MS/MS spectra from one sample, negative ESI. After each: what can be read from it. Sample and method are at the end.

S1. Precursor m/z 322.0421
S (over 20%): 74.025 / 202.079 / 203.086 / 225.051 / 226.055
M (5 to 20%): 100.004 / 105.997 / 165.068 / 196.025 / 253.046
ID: By mass alone: 100.004 C3H2NO3-, 74.025 C2H4NO2-. Possible markers: 74.025 (glycinate). The spectrum may be mixed. Elutes at 254 s. CE 30.

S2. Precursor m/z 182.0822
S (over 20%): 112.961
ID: Tentative composition C9H12NO3-. Another ion of the same compound would help confirm this. Much of the strong signal is not assigned to this ion. The spectrum may be mixed. Elutes at 255 s. CE 30.

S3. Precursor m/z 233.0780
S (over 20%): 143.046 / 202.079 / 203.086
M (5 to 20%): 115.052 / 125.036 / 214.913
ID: Ion formula C8H13N2O6-; adduct and structure open. A better scan would help confirm this. Much of the strong signal is not assigned to this ion. Elutes at 255 s. CE 30.

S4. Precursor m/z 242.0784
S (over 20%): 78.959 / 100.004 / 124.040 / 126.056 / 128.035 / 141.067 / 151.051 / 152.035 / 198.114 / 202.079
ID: Tentative composition C9H12N3O5-. The spectrum may be mixed. Elutes at 255 s. CE 30.
Assigned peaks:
100.004 C3H2NO3-
124.040 C6H6NO2-
126.056 C6H8NO2-
128.035 C5H6NO3-
141.067 C6H9N2O2-
151.051 C7H7N2O2-
152.035 C7H6NO3-

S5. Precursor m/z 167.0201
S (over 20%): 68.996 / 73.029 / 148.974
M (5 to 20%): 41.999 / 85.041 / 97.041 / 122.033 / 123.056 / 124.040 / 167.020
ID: Likely inorganic or metal-containing ion. A better scan would help confirm this. The spectrum may be mixed. Elutes at 255 s. CE 30.

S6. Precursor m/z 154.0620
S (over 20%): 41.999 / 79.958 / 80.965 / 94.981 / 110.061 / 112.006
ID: Ion formula C6H8N3O2-; adduct and structure open. A better scan would help confirm this. Much of the strong signal is not assigned to this ion. The spectrum may be mixed. Elutes at 255 s. CE 30.

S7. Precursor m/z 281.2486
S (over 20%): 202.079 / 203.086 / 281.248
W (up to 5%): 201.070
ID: Ion formula C18H33O2-; adduct and structure open. Elutes at 255 s. CE 30.

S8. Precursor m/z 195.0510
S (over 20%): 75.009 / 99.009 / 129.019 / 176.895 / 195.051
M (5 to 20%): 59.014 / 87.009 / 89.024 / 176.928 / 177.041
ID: [M-H]- of C6H12O7; probably Gluconic acid, O=C(O)C(O)C(O)C(O)C(O)CO or a near isomer. Class: Organooxygen compounds. The spectrum may be mixed. Elutes at 255 s. CE 30.
Structure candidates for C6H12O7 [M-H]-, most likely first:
Gluconic acid, O=C(O)C(O)C(O)C(O)C(O)CO (0.87)
not listed (0.13)
Assigned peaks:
59.014 C2H3O2-
75.009 C2H3O3-
87.009 C3H3O3-
89.024 C3H5O3-
99.009 C4H3O3-
129.019 C5H5O4-
177.041 C6H9O6-
195.051 precursor

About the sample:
MS platform: Thermo Orbitrap Exploris 120
Preparation in this study: Cells scraped in cold 80% methanol, sonicated, dried under nitrogen, reconstituted; HILIC (BEH Amide) negative-mode Orbitrap Exploris 120, m/z 70-1050, MS2 HCD; pooled QC injected every 10 runs.
Run details: run type: pooled QC; material: Tumor cells; chromatography: HILIC; ACQUITY UPLC BEH Amide (150 x 2.1 mm, 1.7 μm)
Dataset: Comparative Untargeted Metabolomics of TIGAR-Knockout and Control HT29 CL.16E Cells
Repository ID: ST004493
